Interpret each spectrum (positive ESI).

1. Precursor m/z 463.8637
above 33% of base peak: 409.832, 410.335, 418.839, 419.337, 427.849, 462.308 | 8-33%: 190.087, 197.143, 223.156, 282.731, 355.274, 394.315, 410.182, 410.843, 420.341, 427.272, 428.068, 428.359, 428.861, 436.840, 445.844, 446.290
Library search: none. Formula: undetermined. Neutral losses: 3 H2O to 409.832. Elutes at 5.8 min.

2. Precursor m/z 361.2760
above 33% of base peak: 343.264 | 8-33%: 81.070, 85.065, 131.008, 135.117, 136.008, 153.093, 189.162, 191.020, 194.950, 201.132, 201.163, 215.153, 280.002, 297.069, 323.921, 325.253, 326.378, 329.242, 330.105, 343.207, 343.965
Ion formula probably C23H37O3+. A better scan would help confirm this. Much of the strong signal is not assigned to this ion. Elutes at 5.9 min.

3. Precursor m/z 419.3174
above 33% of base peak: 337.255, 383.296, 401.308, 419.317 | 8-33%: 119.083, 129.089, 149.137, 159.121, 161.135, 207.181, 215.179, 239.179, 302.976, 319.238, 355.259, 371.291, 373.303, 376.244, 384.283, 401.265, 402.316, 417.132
Ion formula probably C26H43O4+. Elutes at 6.6 min.

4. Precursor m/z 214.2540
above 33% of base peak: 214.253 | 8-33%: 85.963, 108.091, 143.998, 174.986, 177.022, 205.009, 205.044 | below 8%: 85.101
Ion formula probably C14H32N+. A better scan would help confirm this. Elutes at 6.4 min.

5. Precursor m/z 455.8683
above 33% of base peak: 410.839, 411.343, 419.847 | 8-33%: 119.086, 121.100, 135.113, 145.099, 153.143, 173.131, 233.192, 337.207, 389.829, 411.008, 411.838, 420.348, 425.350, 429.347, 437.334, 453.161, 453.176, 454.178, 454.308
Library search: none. Formula: undetermined. Neutral losses: 2 H2O to 419.847. Low-mass fragments fit 119.086 C9H11+. Elutes at 6.2 min.

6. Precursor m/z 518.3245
above 33% of base peak: 184.074 [C5H15NO4P+], 518.325 [precursor] | 8-33%: 104.109 | below 8%: 104.087, 105.108, 124.978, 125.000 [C2H6O4P+], 146.983, 184.032, 185.078, 230.942, 239.009, 306.835, 309.187, 311.262, 314.328, 335.261, 369.190, 378.933, 434.169, 500.309, 516.307
Tentatively the lipid LPC 18:3 (C26H48NO7P, [M+H]+). A better scan would help confirm this. Confidence 0.55. Elutes at 6.5 min.

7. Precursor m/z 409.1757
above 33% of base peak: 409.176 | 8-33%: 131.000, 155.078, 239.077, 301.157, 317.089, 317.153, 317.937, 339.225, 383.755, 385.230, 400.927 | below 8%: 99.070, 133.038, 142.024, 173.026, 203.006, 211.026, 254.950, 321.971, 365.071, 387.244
Ion formula probably C21H26N2NaO5+. Another ion of the same compound would help confirm this. Elutes at 6.0 min.

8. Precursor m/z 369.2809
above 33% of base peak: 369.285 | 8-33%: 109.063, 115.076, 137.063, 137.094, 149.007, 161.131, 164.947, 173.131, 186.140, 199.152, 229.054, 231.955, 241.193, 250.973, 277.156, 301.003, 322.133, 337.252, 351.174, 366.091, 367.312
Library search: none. Formula: undetermined. Low-mass fragments fit 115.076 C6H11O2+. Elutes at 6.3 min.

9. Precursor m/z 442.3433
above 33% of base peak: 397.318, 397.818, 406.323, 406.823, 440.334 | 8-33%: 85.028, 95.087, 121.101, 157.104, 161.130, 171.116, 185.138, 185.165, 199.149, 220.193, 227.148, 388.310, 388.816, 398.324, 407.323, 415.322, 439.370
Ion formula probably C27H44N3O2+. Elutes at 6.4 min.

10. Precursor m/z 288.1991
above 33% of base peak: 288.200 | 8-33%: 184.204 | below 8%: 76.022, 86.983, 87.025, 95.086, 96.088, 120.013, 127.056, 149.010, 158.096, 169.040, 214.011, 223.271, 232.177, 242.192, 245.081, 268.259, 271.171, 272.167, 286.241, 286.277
Ion formula probably C15H30NO2S+. Elutes at 6.1 min.

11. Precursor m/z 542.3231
above 33% of base peak: 184.073 [C5H15NO4P+], 542.324 [precursor] | 8-33%: 498.492, 499.158, 507.496, 509.998 | below 8%: 131.046, 149.013, 161.132 [C12H17+], 184.045, 185.079, 186.073, 247.933, 347.994, 412.012, 454.261, 469.812, 489.303, 501.493, 508.496, 515.818, 527.267
Probably LPC 20:5, C28H48NO7P, as [M+H]+. A better scan would help confirm this. Confidence 0.72. Elutes at 6.4 min.

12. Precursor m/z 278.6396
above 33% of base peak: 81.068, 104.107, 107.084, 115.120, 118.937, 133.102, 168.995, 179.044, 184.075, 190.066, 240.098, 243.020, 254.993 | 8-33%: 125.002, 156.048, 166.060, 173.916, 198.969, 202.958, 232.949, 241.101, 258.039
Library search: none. Formula: undetermined. Elutes at 6.5 min.

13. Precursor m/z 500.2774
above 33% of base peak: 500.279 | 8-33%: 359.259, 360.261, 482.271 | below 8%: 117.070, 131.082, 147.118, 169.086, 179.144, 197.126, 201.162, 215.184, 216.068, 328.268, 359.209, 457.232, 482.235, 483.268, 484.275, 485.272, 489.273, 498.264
Ion formula probably C25H43NO7P+. Elutes at 6.5 min.

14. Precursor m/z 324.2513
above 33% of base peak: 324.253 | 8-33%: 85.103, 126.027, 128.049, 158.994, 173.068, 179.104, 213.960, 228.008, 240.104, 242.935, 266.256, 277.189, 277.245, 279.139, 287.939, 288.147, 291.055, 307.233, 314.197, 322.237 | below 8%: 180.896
Ion formula probably C17H35NNaO3+. Another ion of the same compound would help confirm this. Much of the strong signal is not assigned to this ion. Elutes at 6.5 min.

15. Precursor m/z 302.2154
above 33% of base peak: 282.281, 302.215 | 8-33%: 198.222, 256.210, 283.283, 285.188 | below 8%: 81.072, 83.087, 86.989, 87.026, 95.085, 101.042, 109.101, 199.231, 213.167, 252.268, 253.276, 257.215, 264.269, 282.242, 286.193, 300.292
Ion formula probably C16H32NO2S+. Elutes at 6.6 min.

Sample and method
Sample origin: Mus musculus
Acquired on: Bruker impact HD (Q-TOF)
Preparation in this study: Untargeted LC-MS/MS on a Bruker impact HD Q-TOF of extracts from maternal and fetal tissues, serum, urine, feces and cecal content.
This injection: time: embryonic day 17.5; material: maternal small intestine
Study: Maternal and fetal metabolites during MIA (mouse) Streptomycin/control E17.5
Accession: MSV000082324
